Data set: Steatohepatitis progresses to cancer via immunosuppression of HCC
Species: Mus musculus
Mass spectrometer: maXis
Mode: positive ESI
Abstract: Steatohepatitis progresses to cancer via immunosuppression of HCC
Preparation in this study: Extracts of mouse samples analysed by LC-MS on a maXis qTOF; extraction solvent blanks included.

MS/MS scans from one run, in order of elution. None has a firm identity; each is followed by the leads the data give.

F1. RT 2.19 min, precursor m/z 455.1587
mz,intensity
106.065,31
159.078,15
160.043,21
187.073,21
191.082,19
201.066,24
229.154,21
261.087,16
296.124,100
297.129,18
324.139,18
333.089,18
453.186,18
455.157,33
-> Formula: undetermined. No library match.

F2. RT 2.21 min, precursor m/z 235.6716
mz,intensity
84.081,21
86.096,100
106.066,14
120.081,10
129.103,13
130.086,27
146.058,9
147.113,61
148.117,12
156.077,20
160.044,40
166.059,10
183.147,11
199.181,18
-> Formula: undetermined. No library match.

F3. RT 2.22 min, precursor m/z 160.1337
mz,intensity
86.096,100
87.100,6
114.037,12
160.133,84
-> Composition C8H18NO2+; not identified further. This scan alone may not settle the call.
Peaks:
  86.096: C5H12N+ (loss of C3H6O2)
  160.133: precursor

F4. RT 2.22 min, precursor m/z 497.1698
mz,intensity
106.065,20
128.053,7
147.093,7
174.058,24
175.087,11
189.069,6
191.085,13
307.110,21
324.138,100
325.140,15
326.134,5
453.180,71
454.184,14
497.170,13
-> Likely formula C21H28N4O8S ([M+H]+, ion C21H29N4O8S+). Class: Carboxylic acids and derivatives.
Candidates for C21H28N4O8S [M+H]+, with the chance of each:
  CC1(C)SC(C(NC(=O)C(NC(=O)CCC(N)C(=O)O)c2ccccc2)C(=O)O)NC1C(=O)O (in silico) 15%
  none of these 85%
Peaks:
  106.065: C7H8N+
  128.053: C6H10NS+
  147.093: C9H11N2+
  174.058: C7H12NO2S+
  175.087: C10H11N2O+
  453.180: C20H29N4O6S+ (loss of CO2)
  497.170: precursor

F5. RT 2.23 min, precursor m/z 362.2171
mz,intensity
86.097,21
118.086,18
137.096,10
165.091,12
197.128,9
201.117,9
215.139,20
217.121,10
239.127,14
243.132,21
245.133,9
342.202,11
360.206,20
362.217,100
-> Small ions: 118.086 C5H12NO2+, 86.097 C5H12N+. Commonly read as 86.097 (leucine or isoleucine immonium), though other structures fit. Formula: undetermined. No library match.

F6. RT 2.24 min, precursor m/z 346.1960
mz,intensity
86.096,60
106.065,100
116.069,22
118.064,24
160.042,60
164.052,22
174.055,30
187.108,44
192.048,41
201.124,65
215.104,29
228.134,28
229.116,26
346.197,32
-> Likely formula C15H27N3O6 ([M+H]+, ion C15H28N3O6+). This scan alone may not settle the call.
Peaks:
  86.096: C5H12N+
  106.065: C7H8N+
  116.069: C5H10NO2+
  118.064: C8H8N+
  174.055: C10H8NO2+
  187.108: C8H15N2O3+
  201.124: C9H17N2O3+
  215.104: C9H15N2O4+
  228.134: C10H18N3O3+
  229.116: C10H17N2O4+
  346.197: precursor

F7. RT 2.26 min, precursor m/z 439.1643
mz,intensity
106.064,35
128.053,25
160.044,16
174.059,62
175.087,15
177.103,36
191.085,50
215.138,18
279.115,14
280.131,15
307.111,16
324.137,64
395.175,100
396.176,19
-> Likely formula C19H26N4O6S ([M+H]+, ion C19H27N4O6S+).
Peaks:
  106.064: C7H8N+
  128.053: C6H10NS+
  160.044: C6H10NO2S+
  174.059: C7H12NO2S+
  175.087: C10H11N2O+
  177.103: C10H13N2O+
  215.138: C10H19N2O3+
  307.111: C15H19N2O3S+
  395.175: C18H27N4O4S+ (loss of CO2)

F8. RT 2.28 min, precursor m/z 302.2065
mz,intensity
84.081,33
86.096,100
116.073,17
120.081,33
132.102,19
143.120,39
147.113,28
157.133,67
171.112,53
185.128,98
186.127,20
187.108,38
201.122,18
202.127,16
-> Likely formula C14H27N3O4 ([M+H]+, ion C14H28N3O4+).
Candidates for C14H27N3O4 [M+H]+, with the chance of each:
  Ala-Ile-Val, CCC(C)C(NC(=O)C(C)N)C(=O)NC(C(=O)O)C(C)C 6%
  Ala-Leu-Val, CC(C)CC(NC(=O)C(C)N)C(=O)NC(C(=O)O)C(C)C 4%
  none of these 90%
Peaks:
  84.081: C5H10N+
  86.096: C5H12N+
  120.081: C8H10N+
  132.102: C6H14NO2+
  143.120: C7H15N2O+
  147.113: C6H15N2O2+
  157.133: C8H17N2O+
  171.112: C8H15N2O2+
  185.128: C9H17N2O2+
  186.127: C13H16N+
  187.108: C8H15N2O3+
  201.122: C9H17N2O3+

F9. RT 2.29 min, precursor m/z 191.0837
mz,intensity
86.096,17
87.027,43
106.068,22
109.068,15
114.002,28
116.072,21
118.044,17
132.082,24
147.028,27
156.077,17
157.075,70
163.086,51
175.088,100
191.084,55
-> Small ions: 86.096 C5H12N+. Commonly read as 86.096 (leucine or isoleucine immonium), though other structures fit. Formula: undetermined. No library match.

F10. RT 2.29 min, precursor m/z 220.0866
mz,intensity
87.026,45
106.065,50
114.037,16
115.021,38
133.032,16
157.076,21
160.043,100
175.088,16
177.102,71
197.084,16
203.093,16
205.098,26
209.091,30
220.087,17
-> Formula: undetermined. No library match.

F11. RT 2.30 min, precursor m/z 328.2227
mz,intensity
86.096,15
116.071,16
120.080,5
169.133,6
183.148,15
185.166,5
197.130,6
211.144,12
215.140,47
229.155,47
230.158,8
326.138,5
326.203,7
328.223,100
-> Tentatively Ile-Pro-Val, CCC(C)C(N)C(=O)N1CCCC1C(=O)NC(C(=O)O)C(C)C or a related isomer (C16H29N3O4, [M+H]+).
Candidates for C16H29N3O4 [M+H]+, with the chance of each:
  CCC(C)C(NC(=O)C1CCCN1C(=O)C(N)C(C)C)C(=O)O 24%
  Diprotin B, CC(C)CC(NC(=O)C1CCCN1C(=O)C(N)C(C)C)C(=O)O 17%
  Ile-Pro-Val, CCC(C)C(N)C(=O)N1CCCC1C(=O)NC(C(=O)O)C(C)C 7%
  none of these 52%
Peaks:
  86.096: C5H12N+
  116.071: C5H10NO2+
  120.080: C8H10N+
  169.133: C9H17N2O+
  183.148: C10H19N2O+
  185.166: C10H21N2O+
  197.130: C10H17N2O2+
  211.144: C11H19N2O2+
  215.140: C10H19N2O3+
  229.155: C11H21N2O3+ (loss of C5H9NO)
  328.223: precursor

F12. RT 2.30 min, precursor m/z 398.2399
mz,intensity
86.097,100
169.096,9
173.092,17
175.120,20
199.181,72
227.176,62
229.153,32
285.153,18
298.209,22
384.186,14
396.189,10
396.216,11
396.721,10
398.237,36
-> Small ions: 86.097 C5H12N+. Commonly read as 86.097 (leucine or isoleucine immonium), though other structures fit. Formula: undetermined. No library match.

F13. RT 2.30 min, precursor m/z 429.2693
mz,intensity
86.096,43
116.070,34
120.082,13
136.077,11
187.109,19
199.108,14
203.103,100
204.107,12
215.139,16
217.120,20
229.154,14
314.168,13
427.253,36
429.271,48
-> Likely formula C20H36N4O6 ([M+H]+, ion C20H37N4O6+). This scan alone may not settle the call.
Peaks:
  86.096: C5H12N+
  116.070: C5H10NO2+
  120.082: C8H10N+
  136.077: C8H10NO+
  187.109: C8H15N2O3+
  199.108: C9H15N2O3+
  203.103: C8H15N2O4+
  215.139: C10H19N2O3+
  229.154: C11H21N2O3+
  314.168: C14H24N3O5+
  429.271: precursor

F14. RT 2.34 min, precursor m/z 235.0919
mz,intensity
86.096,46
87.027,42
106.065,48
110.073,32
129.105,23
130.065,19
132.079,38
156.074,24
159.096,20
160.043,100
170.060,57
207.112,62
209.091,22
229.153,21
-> Small ions: 130.065 C9H8N+. Commonly read as 130.065 (indole methylene), though other structures fit. Formula: undetermined. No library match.

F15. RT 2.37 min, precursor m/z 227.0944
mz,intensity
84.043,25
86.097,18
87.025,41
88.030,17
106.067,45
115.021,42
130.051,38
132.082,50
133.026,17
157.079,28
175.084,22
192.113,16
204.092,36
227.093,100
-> Small ions: 132.082 C9H10N+, 86.097 C5H12N+. Commonly read as 86.097 (leucine or isoleucine immonium), though other structures fit. Formula: undetermined. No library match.

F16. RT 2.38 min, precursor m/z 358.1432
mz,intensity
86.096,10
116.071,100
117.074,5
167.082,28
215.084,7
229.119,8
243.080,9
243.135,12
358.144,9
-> Likely formula C15H23N3O5S ([M+H]+, ion C15H24N3O5S+).
Candidates, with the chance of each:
  CSCCC(NC(=O)C1CCC(=O)N1)C(=O)N1CCCC1C(=O)O as [M+H]+ (in silico) 21%
  Glu-Met-Pro, CSCCC(NC(=O)C(N)CCC(=O)O)C(=O)N1CCCC1C(=O)O as [M+H-H2O]+ 5%
  none of these 74%
Peaks:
  86.096: C5H12N+
  116.071: C5H10NO2+
  167.082: C8H11N2O2+
  215.084: C9H15N2O2S+
  229.119: C10H17N2O4+
  243.080: C10H15N2O3S+
  243.135: C11H19N2O4+
  358.144: precursor

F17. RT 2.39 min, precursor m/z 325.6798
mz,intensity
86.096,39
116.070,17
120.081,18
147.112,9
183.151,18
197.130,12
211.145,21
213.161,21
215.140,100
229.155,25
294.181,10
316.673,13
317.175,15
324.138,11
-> Small ions: 120.081 C8H10N+, 116.070 C5H10NO2+, 86.096 C5H12N+. Commonly read as 120.081 (phenylalanine immonium), 86.096 (leucine or isoleucine immonium), though other structures fit. Formula: undetermined. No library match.

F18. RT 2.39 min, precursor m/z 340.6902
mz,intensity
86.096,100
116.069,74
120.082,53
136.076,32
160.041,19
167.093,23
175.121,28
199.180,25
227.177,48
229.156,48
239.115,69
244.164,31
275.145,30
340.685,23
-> Small ions: 120.082 C8H10N+, 116.069 C5H10NO2+, 86.096 C5H12N+. Commonly read as 120.082 (phenylalanine immonium), 86.096 (leucine or isoleucine immonium), though other structures fit. Formula: undetermined. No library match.

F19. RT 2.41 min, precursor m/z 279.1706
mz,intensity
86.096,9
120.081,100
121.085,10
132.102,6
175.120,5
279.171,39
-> Tentatively H-Phe-Leu-OH, CC(C)CC(NC(=O)C(N)Cc1ccccc1)C(=O)O or a related isomer (C15H22N2O3, [M+H]+). Class: Carboxylic acids and derivatives.
Peaks:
  86.096: C5H12N+
  120.081: C8H10N+
  132.102: C6H14NO2+
  279.171: precursor

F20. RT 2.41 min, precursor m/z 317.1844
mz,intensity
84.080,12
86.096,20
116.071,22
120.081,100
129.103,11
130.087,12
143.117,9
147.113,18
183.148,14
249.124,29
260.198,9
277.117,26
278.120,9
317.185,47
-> Precursor loses C5H8 to 249.124. Small ions: 116.071 C5H10NO2+, 86.096 C5H12N+, 84.080 C5H10N+. Commonly read as 86.096 (leucine or isoleucine immonium), though other structures fit. Formula candidates: C18H25N2O3+, score 0.12. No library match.

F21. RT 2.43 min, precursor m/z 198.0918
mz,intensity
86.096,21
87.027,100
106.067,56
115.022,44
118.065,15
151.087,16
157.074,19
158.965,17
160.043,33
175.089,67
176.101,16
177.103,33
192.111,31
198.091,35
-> Formula: undetermined. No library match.

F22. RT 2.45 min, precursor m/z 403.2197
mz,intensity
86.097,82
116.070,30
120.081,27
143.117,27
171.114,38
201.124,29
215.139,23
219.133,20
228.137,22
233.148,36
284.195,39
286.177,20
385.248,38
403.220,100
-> Ion formula probably C17H31N4O7+. This spectrum alone may not be enough to confirm it.
Peaks:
  86.097: C5H12N+
  116.070: C5H10NO2+
  120.081: C8H10N+
  143.117: C7H15N2O+
  171.114: C8H15N2O2+
  201.124: C9H17N2O3+
  215.139: C10H19N2O3+
  219.133: C9H19N2O4+
  228.137: C15H18NO+
  233.148: C10H21N2O4+
  284.195: C14H26N3O3+
  286.177: C13H24N3O4+
  403.220: precursor

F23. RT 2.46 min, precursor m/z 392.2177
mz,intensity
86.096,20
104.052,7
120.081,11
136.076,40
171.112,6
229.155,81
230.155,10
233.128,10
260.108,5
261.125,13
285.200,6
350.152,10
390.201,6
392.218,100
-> Tentatively Tyr-Pro-Ile, CCC(C)C(NC(=O)C1CCCN1C(=O)C(N)Cc1ccc(O)cc1)C(=O)O or a related isomer (C20H29N3O5, [M+H]+).
Candidates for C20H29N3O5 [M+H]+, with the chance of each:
  Tyr-Pro-Ile, CCC(C)C(NC(=O)C1CCCN1C(=O)C(N)Cc1ccc(O)cc1)C(=O)O 7%
  Tyr-Pro-Leu, CC(C)CC(NC(=O)C1CCCN1C(=O)C(N)Cc1ccc(O)cc1)C(=O)O 4%
  none of these 89%
Peaks:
  86.096: C5H12N+
  120.081: C8H10N+
  136.076: C8H10NO+
  171.112: C8H15N2O2+
  229.155: C11H21N2O3+
  230.155: C15H20NO+
  233.128: C13H17N2O2+
  260.108: C18H14NO+
  261.125: C14H17N2O3+
  392.218: precursor

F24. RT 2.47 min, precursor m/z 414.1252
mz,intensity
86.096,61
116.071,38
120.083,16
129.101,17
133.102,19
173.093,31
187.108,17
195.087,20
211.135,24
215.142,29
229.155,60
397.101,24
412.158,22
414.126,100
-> Precursor loses NH3 to 397.101. Small ions: 133.102 C10H13+, 116.071 C5H10NO2+, 86.096 C5H12N+. Commonly read as 86.096 (leucine or isoleucine immonium), though other structures fit. Formula candidates: C13H25N3O10P+, score 0.10. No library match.

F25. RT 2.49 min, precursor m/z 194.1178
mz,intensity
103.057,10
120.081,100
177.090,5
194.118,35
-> Likely formula C11H15NO2 ([M+H]+, ion C11H16NO2+). This scan alone may not settle the call.
Candidates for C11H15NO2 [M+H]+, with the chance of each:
  Ethyl L-phenylalanate, CCOC(=O)C(N)Cc1ccccc1 35%
  none of these 65%
Peaks:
  120.081: C8H10N+ (loss of C3H6O2)
  177.090: C11H13O2+ (loss of NH3)
  194.118: precursor

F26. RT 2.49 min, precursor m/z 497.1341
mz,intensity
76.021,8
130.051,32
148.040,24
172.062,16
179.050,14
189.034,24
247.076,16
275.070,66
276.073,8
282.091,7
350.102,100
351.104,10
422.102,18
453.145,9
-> Likely formula C20H24N4O9S ([M+H]+, ion C20H25N4O9S+).
Peaks:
  76.021: C2H6NS+
  130.051: C5H8NO3+
  148.040: C8H6NO2+
  172.062: C7H10NO4+
  422.102: C18H20N3O7S+ (loss of C2H5NO2)
  453.145: C19H25N4O7S+ (loss of CO2)

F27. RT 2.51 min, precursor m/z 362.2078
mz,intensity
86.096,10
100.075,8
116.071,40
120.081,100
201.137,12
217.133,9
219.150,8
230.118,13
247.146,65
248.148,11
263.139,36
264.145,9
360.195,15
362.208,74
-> Tentatively Val-Phe-Pro, CC(C)C(N)C(=O)NC(Cc1ccccc1)C(=O)N1CCCC1C(=O)O or a related isomer (C19H27N3O4, [M+H]+).
Peaks:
  86.096: C5H12N+
  100.075: C5H10NO+
  116.071: C5H10NO2+
  120.081: C8H10N+
  201.137: C13H17N2+
  217.133: C13H17N2O+
  219.150: C13H19N2O+
  230.118: C14H16NO2+
  247.146: C14H19N2O2+
  263.139: C14H19N2O3+ (loss of C5H9NO)
  362.208: precursor

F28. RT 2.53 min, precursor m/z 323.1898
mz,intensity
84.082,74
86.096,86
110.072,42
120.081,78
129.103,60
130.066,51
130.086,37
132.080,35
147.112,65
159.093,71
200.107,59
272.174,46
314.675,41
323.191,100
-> Small ions: 130.066 C9H8N+, 120.081 C8H10N+, 86.096 C5H12N+, 84.082 C5H10N+. Commonly read as 130.066 (indole methylene), 120.081 (phenylalanine immonium), 86.096 (leucine or isoleucine immonium), though other structures fit. Formula: undetermined. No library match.

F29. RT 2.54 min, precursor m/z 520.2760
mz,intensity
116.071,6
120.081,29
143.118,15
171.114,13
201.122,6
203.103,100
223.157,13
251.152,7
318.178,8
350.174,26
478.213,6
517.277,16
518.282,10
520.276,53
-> Likely formula C25H37N5O7 ([M+H]+, ion C25H38N5O7+). This scan alone may not settle the call.
Peaks:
  116.071: C5H10NO2+
  120.081: C8H10N+
  143.118: C7H15N2O+
  171.114: C8H15N2O2+
  201.122: C9H17N2O3+
  203.103: C8H15N2O4+
  520.276: precursor
